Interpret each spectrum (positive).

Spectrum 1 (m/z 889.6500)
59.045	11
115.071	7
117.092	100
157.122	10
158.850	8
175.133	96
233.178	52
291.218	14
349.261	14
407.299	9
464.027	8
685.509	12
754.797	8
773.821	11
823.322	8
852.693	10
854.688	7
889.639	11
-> [M+H]+ of C45H92O16; best candidate, uncertain: CC(O)COC(C)COC(C)COC(C)COC(C)COC(C)COC(C)COC(C)COC(C)COC(C)COC(C)COC(C)COC(C)COC(C)COC(C)CO. Likely class: Organooxygen compounds. Eluted at 10.7 min.
Chance of each structure for C45H92O16 [M+H]+: CC(O)COC(C)COC(C)COC(C)COC(C)COC(C)COC(C)COC(C)COC(C)COC(C)COC(C)COC(C)COC(C)COC(C)COC(C)CO (0.65); something else (0.35)
Annotated peaks: 117.092 = C6H13O2+; 157.122 = C9H17O2+; 175.133 = C9H19O3+; 291.218 = C15H31O5+; 349.261 = C18H37O6+; 407.299 = C21H43O7+; 685.509 = C35H73O12+; 889.639 = precursor

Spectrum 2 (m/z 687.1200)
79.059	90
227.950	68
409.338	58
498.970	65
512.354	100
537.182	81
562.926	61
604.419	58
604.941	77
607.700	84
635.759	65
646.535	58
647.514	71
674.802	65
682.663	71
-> Likely inorganic or metal-containing ion. Eluted at 16.4 min.

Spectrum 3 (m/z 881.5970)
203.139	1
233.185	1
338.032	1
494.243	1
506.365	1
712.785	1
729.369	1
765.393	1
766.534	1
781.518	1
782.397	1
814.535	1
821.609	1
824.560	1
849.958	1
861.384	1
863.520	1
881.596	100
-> Tentative composition C44H90KO14+. Another ion of the same compound would help confirm this. Eluted at 13.0 min.

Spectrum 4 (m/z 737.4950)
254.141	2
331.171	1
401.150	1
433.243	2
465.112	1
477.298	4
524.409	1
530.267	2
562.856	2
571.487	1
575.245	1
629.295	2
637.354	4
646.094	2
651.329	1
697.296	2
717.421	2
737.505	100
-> Tentative composition C36H74NaO13+. Another ion of the same compound would help confirm this. Eluted at 10.7 min.

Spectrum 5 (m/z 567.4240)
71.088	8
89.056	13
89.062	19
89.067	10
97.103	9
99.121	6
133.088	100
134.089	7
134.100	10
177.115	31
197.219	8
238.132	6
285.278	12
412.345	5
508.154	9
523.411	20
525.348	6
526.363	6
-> Tentative composition C33H59O7+. Much of the strong signal is not assigned to this ion. Eluted at 11.5 min.

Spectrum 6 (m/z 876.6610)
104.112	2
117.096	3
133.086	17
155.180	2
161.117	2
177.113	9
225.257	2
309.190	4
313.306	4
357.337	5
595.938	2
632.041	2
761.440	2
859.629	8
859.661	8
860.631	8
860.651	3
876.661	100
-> Tentative composition C44H94NO15+. Eluted at 12.3 min.
Annotated peaks: 133.086 = C6H13O3+; 155.180 = C11H23+; 161.117 = C8H17O3+; 177.113 = C8H17O4+; 225.257 = C16H33+; 309.190 = C14H29O7+; 357.337 = C22H45O3+; 859.629 = C44H91O15+ (loss of NH3); 860.631 = C43H90NO15+ (loss of CH4); 876.661 = precursor

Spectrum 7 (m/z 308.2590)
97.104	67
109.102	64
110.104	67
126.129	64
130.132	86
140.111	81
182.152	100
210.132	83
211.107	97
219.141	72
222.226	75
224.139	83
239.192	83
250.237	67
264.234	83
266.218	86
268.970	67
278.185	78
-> Tentative composition C19H34NO2+. Eluted at 11.6 min.

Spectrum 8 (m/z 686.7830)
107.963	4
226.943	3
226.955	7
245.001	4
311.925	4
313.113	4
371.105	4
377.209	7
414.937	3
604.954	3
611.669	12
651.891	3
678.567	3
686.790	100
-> Likely inorganic or metal-containing ion. Eluted at 16.5 min.

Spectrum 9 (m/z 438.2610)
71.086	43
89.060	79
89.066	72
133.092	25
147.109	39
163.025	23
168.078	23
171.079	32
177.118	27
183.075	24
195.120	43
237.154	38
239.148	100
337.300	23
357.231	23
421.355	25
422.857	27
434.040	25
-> Tentative composition C25H37NNaO4+. This spectrum alone may not be enough to confirm it. Eluted at 10.5 min.

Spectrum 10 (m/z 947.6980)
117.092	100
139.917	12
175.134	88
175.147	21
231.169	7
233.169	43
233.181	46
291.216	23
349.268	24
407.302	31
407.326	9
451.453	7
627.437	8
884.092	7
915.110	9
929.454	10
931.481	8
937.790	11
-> [M+H]+ of C48H98O17; best candidate, uncertain: CC(O)COC(C)COC(C)COC(C)COC(C)COC(C)COC(C)COC(C)COC(C)COC(C)COC(C)COC(C)COC(C)COC(C)COC(C)COC(C)CO. This scan alone may not settle the call. Eluted at 11.1 min.
Chance of each structure for C48H98O17 [M+H]+: CC(O)COC(C)COC(C)COC(C)COC(C)COC(C)COC(C)COC(C)COC(C)COC(C)COC(C)COC(C)COC(C)COC(C)COC(C)COC(C)CO (0.67); something else (0.33)
Annotated peaks: 117.092 = C6H13O2+; 175.134 = C9H19O3+; 175.147 = C13H19+; 291.216 = C15H31O5+; 407.302 = C21H43O7+; 451.453 = C30H59O2+; 627.437 = C31H63O12+

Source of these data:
Source given for the study: cover crops
Preparation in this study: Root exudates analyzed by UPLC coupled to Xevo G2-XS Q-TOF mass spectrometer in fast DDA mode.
Material: root exudate
Study: CoverCrop RootExudates LCMS/MS DDA
Accession: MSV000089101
